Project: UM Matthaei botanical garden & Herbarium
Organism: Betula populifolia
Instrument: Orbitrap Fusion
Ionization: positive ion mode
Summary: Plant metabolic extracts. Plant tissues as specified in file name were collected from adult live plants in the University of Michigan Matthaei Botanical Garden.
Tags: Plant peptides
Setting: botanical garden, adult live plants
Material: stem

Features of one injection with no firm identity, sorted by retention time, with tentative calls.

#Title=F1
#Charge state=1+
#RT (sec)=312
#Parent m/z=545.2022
(473.1590, 6) C28H25O7+ loss of H8O4
(405.1706, 11) C25H25O5+ loss of C3H8O6
(387.1603, 8) C25H23O4+ loss of C3H10O7
(359.1129, 9) C19H19O7+ loss of C9H14O4
(345.0970, 8) C18H17O7+
(319.0809, 17) C16H15O7+
(273.1124, 8) C16H17O4+
(257.0810, 8) C15H13O4+
(255.1014, 13) C16H15O3+
(241.0857, 18) C15H13O3+
(223.0757, 15) C15H11O2+
(215.0704, 34) C13H11O3+
(213.0911, 8) C14H13O2+
(211.0755, 8) C14H11O2+
(199.0757, 7) C13H11O2+
(197.0598, 29) C13H9O2+
(189.0394, 16) C7H9O6+
(177.0911, 7) C11H13O2+
(173.0597, 6) C11H9O2+
(171.0288, 8) C7H7O5+
(169.0648, 7) C12H9O+
(157.0650, 7) C11H9O+
(149.0598, 12) C9H9O2+
(147.0440, 7) C9H7O2+
(133.0649, 65) C9H9O+
(107.0495, 100) C7H7O+
(85.0290, 15) C4H5O2+
(69.0342, 7) C4H5O+
$$$$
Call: Ion formula probably C28H33O11+. (p = 0.79)

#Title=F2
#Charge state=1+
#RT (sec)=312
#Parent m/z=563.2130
(363.1596, 4)
(339.1598, 5) C21H23O4+
(321.1483, 10) C21H21O3+
(297.1487, 7) C19H21O3+
(241.0851, 4) C15H13O3+
(215.1061, 8) C14H15O2+
(215.0707, 7) C13H11O3+
(213.0914, 11) C14H13O2+
(201.0908, 8) C13H13O2+
(199.0750, 8) C13H11O2+
(191.1063, 6) C12H15O2+
(191.0704, 7) C11H11O3+
(189.0911, 10) C12H13O2+
(189.0400, 6) C7H9O6+
(187.1118, 9) C13H15O+
(177.0910, 12) C11H13O2+
(175.0752, 8) C11H11O2+
(173.0597, 12) C11H9O2+
(171.0804, 6) C12H11O+
(157.0649, 23) C11H9O+
(149.0598, 37) C9H9O2+
(147.0806, 4) C10H11O+
(145.0647, 4) C10H9O+
(133.0650, 64) C9H9O+
(131.0494, 16) C9H7O+
(127.0391, 5) C6H7O3+
(107.0496, 100) C7H7O+
(85.0290, 7) C4H5O2+
$$$$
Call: Ion formula probably C28H35O12+. (p = 0.87)

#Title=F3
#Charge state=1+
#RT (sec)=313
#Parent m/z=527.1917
(509.1243, 7)
(405.1721, 15) C25H25O5+ loss of C3H6O5
(387.1591, 14) C25H23O4+ loss of C3H8O6
(337.0936, 12) C16H17O8+ loss of C12H14O2
(319.0817, 17) C16H15O7+
(299.1276, 7) C18H19O4+
(257.1173, 8) C16H17O3+
(257.0807, 8) C15H13O4+
(241.0858, 17) C15H13O3+
(239.0700, 7) C15H11O3+
(223.0753, 15) C15H11O2+
(215.0704, 45) C13H11O3+
(199.0750, 8) C13H11O2+
(197.0600, 25) C13H9O2+
(189.0395, 18) C7H9O6+
(185.0598, 9) C12H9O2+
(179.0703, 9) C10H11O3+
(173.0599, 11) C11H9O2+
(171.0290, 34) C7H7O5+
(161.0599, 9) C10H9O2+
(149.0596, 7) C9H9O2+
(147.0439, 20) C9H7O2+
(145.0494, 8) C6H9O4+
(133.0650, 82) C9H9O+
(127.0393, 12) C6H7O3+
(107.0496, 100) C7H7O+
(85.0290, 24) C4H5O2+
(69.0342, 11) C4H5O+
$$$$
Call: Ion formula probably C28H31O10+. (p = 0.63)

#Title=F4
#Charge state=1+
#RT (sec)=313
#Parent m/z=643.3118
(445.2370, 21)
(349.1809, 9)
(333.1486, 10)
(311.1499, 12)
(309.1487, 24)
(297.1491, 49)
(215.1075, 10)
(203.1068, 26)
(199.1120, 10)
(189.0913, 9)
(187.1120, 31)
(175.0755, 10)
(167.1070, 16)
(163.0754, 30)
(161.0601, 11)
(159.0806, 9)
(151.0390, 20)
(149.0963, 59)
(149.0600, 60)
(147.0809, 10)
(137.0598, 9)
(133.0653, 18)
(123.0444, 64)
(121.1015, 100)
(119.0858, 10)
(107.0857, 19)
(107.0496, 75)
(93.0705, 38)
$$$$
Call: Candidate ion formulas, none certain: C35H47O11+, score 0.77. If right, neutral C35H46O11, [M+H]+. Under C35H47O11+: assigned ions: 445.2370 C29H33O4+, 349.1809 C23H25O3+, 333.1486 C22H21O3+, 311.1499 C16H23O6+, 309.1487 C20H21O3+, 297.1491 C19H21O3+, 215.1075 C14H15O2+, 203.1068 C13H15O2+, 199.1120 C14H15O+, 189.0913 C12H13O2+, 187.1120 C13H15O+, 175.0755 C11H11O2+, 167.1070 C10H15O2+, 163.0754 C10H11O2+, 161.0601 C10H9O2+, 159.0806 C11H11O+, 151.0390 C8H7O3+, 149.0963 C10H13O+, 149.0600 C9H9O2+, 147.0809 C10H11O+, 137.0598 C8H9O2+, 133.0653 C9H9O+, 123.0444 C7H7O2+, 121.1015 C9H13+, 119.0858 C9H11+, 107.0857 C8H11+, 107.0496 C7H7O+, 93.0705 C7H9+. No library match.

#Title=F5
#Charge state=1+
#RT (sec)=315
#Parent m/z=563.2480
(563.2477, 100) C29H39O11+ (precursor)
(531.9981, 2)
(351.1420, 5)
(255.0648, 39) C15H11O4+
(253.1414, 3)
(234.1575, 3)
(207.0990, 5)
(191.1060, 2) C12H15O2+
(177.0887, 6)
(173.0972, 3) C12H13O+
(147.0433, 2) C9H7O2+
(133.0654, 4) C9H9O+
(131.0491, 2) C9H7O+
(107.0497, 8) C7H7O+
(104.9924, 2)
(83.0645, 2)
$$$$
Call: Likely formula C29H38O11 ([M+H]+, ion C29H39O11+). Class: Prenol lipids. A better scan would help confirm this. (p = 0.81)

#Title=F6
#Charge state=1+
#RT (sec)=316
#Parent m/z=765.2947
(765.2941, 100) C35H50NaO17+ (precursor)
(635.2272, 1)
(633.2265, 1)
(616.1758, 1)
(553.1896, 1)
(537.1949, 20)
(535.1776, 2) C24H32NaO12+
(523.1785, 21) C23H32NaO12+
(509.1620, 1) C22H30NaO12+
(497.4919, 1)
(481.1689, 1)
(473.1706, 2)
(431.1666, 6) C21H28NaO8+
(357.1153, 2) C14H22NaO9+
(341.1218, 1)
(317.1138, 1) C19H18NaO3+
(269.0975, 1)
(251.0943, 1)
(234.0866, 4) C11H15NaO4+•
(219.0616, 1)
(213.0736, 1)
(169.0470, 2) C6H10NaO4+
(137.1323, 1)
(137.0098, 1)
(108.8574, 1)
(105.1343, 1)
(99.0816, 1)
(81.0705, 2) C6H9+
$$$$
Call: Likely formula C35H50O17 ([M+Na]+, ion C35H50NaO17+). This ion alone may not settle the call. (p = 0.76)

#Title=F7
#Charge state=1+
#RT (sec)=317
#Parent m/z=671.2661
(671.2668, 100) C33H44NaO13+ (precursor)
(632.2028, 2)
(549.3705, 2)
(516.4237, 2)
(500.8951, 2)
(444.1757, 38) C22H29NaO8+•
(429.1504, 3) C21H26NaO8+
(207.0657, 3) C11H11O4+
(203.1252, 2)
(190.0599, 2)
(189.0525, 18) C9H10NaO3+
(165.0905, 4) C10H13O2+
(149.0960, 3) C10H13O+
(137.0596, 3) C8H9O2+
(93.0697, 2) C7H9+
(66.0148, 2)
(55.9891, 2)
$$$$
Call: Likely formula C33H44O13 ([M+Na]+, ion C33H44NaO13+). A better scan would help confirm this. (p = 0.79)

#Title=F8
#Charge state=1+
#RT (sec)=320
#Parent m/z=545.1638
(545.1636, 100) C25H30NaO12+ (precursor)
(501.1732, 1)
(499.1892, 4)
(491.3415, 1)
(473.3274, 2)
(455.3129, 2)
(445.3282, 1)
(439.1230, 1)
(437.1103, 1)
(427.3223, 1)
(423.1251, 1)
(413.1228, 2)
(375.1265, 2) C14H24NaO10+ loss of C11H6O2
(317.0846, 24) C11H18NaO9+
(251.0673, 1) C14H12NaO3+
(239.1277, 2) C13H19O4+
(237.1848, 1)
(229.0687, 1)
(223.1326, 2) C13H19O3+
(209.1183, 1)
(193.1228, 1) C12H17O2+
(185.0423, 1)
(163.0390, 2) C9H7O3+
(159.1167, 1)
(133.0647, 1) C9H9O+
(123.1172, 2) C9H15+
(107.0495, 2) C7H7O+
(81.0704, 1)
$$$$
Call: Likely formula C25H30O12 ([M+Na]+, ion C25H30NaO12+). (p = 0.72)

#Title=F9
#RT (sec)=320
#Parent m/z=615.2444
(569.2242, 16)
(436.2407, 6)
(399.4305, 6)
(321.1488, 13) C21H21O3+
(315.1601, 8) C19H23O4+
(298.8974, 6)
(297.1489, 88) C19H21O3+
(285.1772, 6)
(283.0814, 9) C13H15O7+
(265.0703, 13) C13H13O6+
(203.1064, 34) C13H15O2+
(187.1115, 38) C13H15O+
(163.0757, 34) C10H11O2+
(161.0970, 7) C11H13O+
(149.0980, 7)
(149.0599, 63) C9H9O2+
(147.0807, 15) C10H11O+
(139.0390, 79) C7H7O3+
(133.0649, 17) C9H9O+
(131.0492, 9) C9H7O+
(127.0393, 6) C6H7O3+
(123.0443, 89) C7H7O2+
(121.0285, 81) C7H5O2+
(115.0392, 7) C5H7O3+
(107.0496, 100) C7H7O+
(94.9188, 6)
(85.0287, 7) C4H5O2+
$$$$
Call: Likely formula C30H40O12 ([M+Na]+, ion C30H40NaO12+). This ion alone may not settle the call. (p = 0.72)

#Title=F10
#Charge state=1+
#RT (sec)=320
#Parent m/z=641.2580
(641.2568, 100) C29H41N2O14+ (precursor)
(445.1849, 5) C24H29O8+ loss of C5H12N2O6
(444.1754, 31) C19H28N2O10+•
(365.3315, 4)
(303.0497, 5) C15H11O7+
(295.0249, 20)
(189.0522, 19)
(153.0186, 6) C7H5O4+
$$$$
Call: Ion formula probably C29H41N2O14+. This ion alone may not settle the call. (p = 0.55)

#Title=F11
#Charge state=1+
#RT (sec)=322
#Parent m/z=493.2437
(331.1900, 29) C20H27O4+ loss of C6H10O5
(331.0819, 15)
(313.1800, 21) C20H25O3+ loss of C6H12O6
(303.1955, 56) C19H27O3+ loss of C7H10O6
(285.1853, 11) C19H25O2+
(275.1638, 9) C17H23O3+
(259.1696, 34) C17H23O2+
(257.1537, 9) C17H21O2+
(235.1327, 12) C14H19O3+
(217.1220, 16) C14H17O2+
(217.0869, 11) C13H13O3+
(195.1016, 46) C11H15O3+
(189.0911, 9) C12H13O2+
(177.0911, 41) C11H13O2+
(167.1068, 31) C10H15O2+
(165.0915, 23) C10H13O2+
(164.1152, 12)
(163.1119, 10) C11H15O+
(151.0755, 100) C9H11O2+
(149.0963, 42) C10H13O+
(137.0599, 12) C8H9O2+
(135.0807, 12) C9H11O+
(133.0647, 13) C9H9O+
(121.1015, 73) C9H13+
(109.1017, 15) C8H13+
(109.0289, 8) C6H5O2+
(93.0704, 30) C7H9+
(85.0291, 9) C4H5O2+
$$$$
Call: Composition C26H37O9+; not identified further. A better scan would help confirm this. (p = 0.97)

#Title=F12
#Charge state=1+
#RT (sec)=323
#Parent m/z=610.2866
(407.1853, 3)
(395.1861, 2)
(377.1747, 8)
(371.1637, 2)
(365.1747, 4)
(359.1645, 2)
(355.0714, 3)
(347.1644, 22)
(329.1533, 2)
(323.1646, 10) C21H23O3+
(319.1682, 2)
(317.1538, 3)
(305.1537, 22) C21H21O2+
(299.1649, 10) C19H23O3+
(293.1539, 3)
(281.1538, 100) C19H21O2+
(249.0912, 2)
(235.0753, 2)
(225.0908, 2)
(211.0755, 8) C14H11O2+
(150.0763, 5) C5H12NO4+
(145.0495, 3)
(133.0497, 16) C5H9O4+
(115.0394, 15) C5H7O3+
(97.0289, 6) C5H5O2+
(87.0446, 4) C4H7O2+
(85.0289, 3)
(69.0342, 2)
$$$$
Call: [M+NH4]+ of C30H40O12; a weak lead is Aceroside III, OCC1(O)COC(OCC2OC(OC3CCCCc4ccc(O)c(c4)Oc4ccc(cc4)CC3)C(O)C(O)C2O)C1O or something close to it. (p = 0.52).
Chance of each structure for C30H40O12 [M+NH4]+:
  Aceroside III, OCC1(O)COC(OCC2OC(OC3CCCCc4ccc(O)c(c4)Oc4ccc(cc4)CC3)C(O)C(O)C2O)C1O 34%
  OCC1(O)COC(OCC2OC(OC3CCCCc4ccc(O)c(c4)Oc4cccc(c4)CC3)C(O)C(O)C2O)C1O 13%
  something else 53%

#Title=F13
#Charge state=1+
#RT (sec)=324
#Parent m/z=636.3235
(311.1869, 28) C17H27O5+
(301.7149, 6)
(293.1753, 55) C17H25O4+
(275.1643, 100) C17H23O3+
(275.1360, 10)
(265.1801, 14) C16H25O3+
(257.1534, 12) C17H21O2+
(251.1624, 12)
(247.1693, 78) C16H23O2+
(233.1538, 20) C15H21O2+
(231.1744, 21) C16H23O+
(229.1593, 10) C16H21O+
(223.1690, 9) C14H23O2+
(221.1903, 10) C15H25O+
(219.1379, 26) C14H19O2+
(213.1637, 8) C16H21+
(203.1801, 13) C15H23+
(181.0859, 23) C10H13O3+
(177.1278, 18) C12H17O+
(159.1180, 7) C12H15+
(155.1063, 7) C9H15O2+
(154.8681, 6)
(151.1116, 10) C10H15O+
(149.1326, 10) C11H17+
(129.0546, 11) C6H9O3+
(121.1015, 8) C9H13+
(85.0290, 18) C4H5O2+
(71.0499, 8) C4H7O+
$$$$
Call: Ion formula probably C29H50NO14+. (p = 0.60)

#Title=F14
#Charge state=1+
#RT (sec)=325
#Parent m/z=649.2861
(649.2831, 19) C33H45O13+ (precursor)
(425.1458, 2)
(333.9465, 1)
(317.1255, 3)
(297.1492, 8) C19H21O3+
(284.2336, 1)
(237.1504, 1)
(203.1067, 4)
(187.1118, 6) C13H15O+
(183.0652, 2)
(173.0813, 11) C8H13O4+
(163.0755, 5) C10H11O2+
(159.0666, 2)
(155.0704, 100) C8H11O3+
(149.0600, 13) C9H9O2+
(147.0445, 1)
(141.0547, 37) C7H9O3+
(139.8255, 1)
(133.0652, 3)
(127.0758, 7) C7H11O2+
(127.0395, 2)
(123.0444, 14) C7H7O2+
(107.0496, 14) C7H7O+
(95.0498, 6) C6H7O+
(85.0654, 2)
(85.0292, 3)
(81.0339, 1)
(71.0279, 1)
$$$$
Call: Ion formula probably C33H45O13+. (p = 0.60)

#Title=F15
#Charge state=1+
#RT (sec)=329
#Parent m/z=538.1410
(538.1387, 20) C20H28NO16+ (precursor)
(290.0871, 100) C11H16NO8+
(272.0766, 36) C11H14NO7+
(246.0977, 12) C10H16NO6+
(231.0501, 10) C9H11O7+
(230.0662, 10) C9H12NO6+
(228.0867, 12) C10H14NO5+
(213.0396, 4)
(204.0869, 7) C8H14NO5+
(189.0395, 7) C7H9O6+
(186.0762, 12) C8H12NO4+
(169.0493, 4) C8H9O4+
(168.0658, 18) C8H10NO3+
(159.0291, 11) C6H7O5+
(147.0290, 8) C5H7O5+
(145.0498, 13) C6H9O4+
(129.0186, 5) C5H5O4+
(127.0392, 37) C6H7O3+
(126.0552, 70) C6H8NO2+
(109.0288, 16) C6H5O2+
(105.0187, 10) C3H5O4+
(103.0394, 9) C4H7O3+
(99.0442, 4) C5H7O2+
(97.0289, 7) C5H5O2+
(85.0290, 25) C4H5O2+
(84.0450, 85) C4H6NO+
(81.0341, 4)
(69.0343, 5) C4H5O+
$$$$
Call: Ion formula probably C20H28NO16+. (p = 0.75)

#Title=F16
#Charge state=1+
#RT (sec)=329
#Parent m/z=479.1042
(461.0936, 14) C18H21O14+ loss of H2O
(443.0813, 4)
(339.0702, 4) C15H15O9+ loss of C3H8O6
(303.0500, 31) C15H11O7+ loss of C3H12O8
(273.0604, 14) C11H13O8+
(255.0501, 6) C11H11O7+
(231.0501, 12) C9H11O7+
(213.0396, 12) C9H9O6+
(189.0394, 16) C7H9O6+
(187.0605, 9) C8H11O5+
(171.0291, 5) C7H7O5+
(169.0495, 11) C8H9O4+
(159.0291, 4)
(151.0393, 3)
(147.0291, 4)
(145.0497, 6) C6H9O4+
(127.0392, 100) C6H7O3+
(123.0447, 3)
(111.0445, 9) C6H7O2+
(109.0288, 36) C6H5O2+
(105.0187, 7) C3H5O4+
(99.0445, 10) C5H7O2+
(97.0290, 8) C5H5O2+
(87.0082, 6) C3H3O3+
(85.0290, 32) C4H5O2+
(83.0499, 5) C5H7O+
(81.0342, 22) C5H5O+
(69.0342, 15) C4H5O+
$$$$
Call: Likely formula C18H22O15 ([M+H]+, ion C18H23O15+). (p = 0.76)

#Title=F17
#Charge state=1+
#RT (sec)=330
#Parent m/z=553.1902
(553.1884, 100) C24H34NaO13+ (precursor)
(522.1772, 4)
(455.4523, 4)
(359.0951, 46) C13H20NaO10+ loss of C11H14O3
(335.0928, 5)
(333.0780, 6) C11H18NaO10+
(313.0827, 3)
(301.0891, 25) C11H18NaO8+
(258.9433, 3)
(216.0760, 15) C11H13NaO3+•
(196.9894, 3)
(193.0861, 3) C11H13O3+
(148.8356, 3)
(92.0311, 3)
$$$$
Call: Ion formula probably C24H34NaO13+. (p = 0.63)

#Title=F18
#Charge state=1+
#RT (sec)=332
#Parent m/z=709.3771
(709.3768, 100) C35H58NaO13+ (precursor)
(691.3661, 65) C35H56NaO12+ loss of H2O
(673.8898, 3)
(673.3576, 2)
(663.3701, 13) C34H56NaO11+ loss of CH2O2
(647.3774, 21) C34H56NaO10+ loss of CH2O3
(547.3249, 3) C29H48NaO8+ loss of C6H10O5
(546.3185, 4)
(529.3113, 13) C29H46NaO7+ loss of C6H12O6
(528.3076, 14) C29H45NaO7+•
(500.3091, 4)
(485.3243, 3)
(484.3141, 11) C28H45NaO5+•
(433.0939, 2)
(299.9429, 2)
(235.2827, 2)
(215.8539, 2)
(207.8522, 2)
(164.8944, 2)
$$$$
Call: Ion formula probably C35H58NaO13+. A better scan would help confirm this. (p = 0.72)

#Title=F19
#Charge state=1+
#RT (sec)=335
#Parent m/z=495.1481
(495.1479, 87) C21H28NaO12+ (precursor)
(375.1259, 85) C14H24NaO10+ loss of C7H4O2
(357.1154, 100) C14H22NaO9+ loss of C7H6O3
(319.0463, 17)
(240.0644, 4)
(225.2525, 3)
(149.0950, 4)
(121.1013, 5) C9H13+
(95.0257, 3)
(85.0295, 4)
(78.9598, 3)
$$$$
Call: Likely formula C21H28O12 ([M+Na]+, ion C21H28NaO12+). A better scan would help confirm this. (p = 0.84)
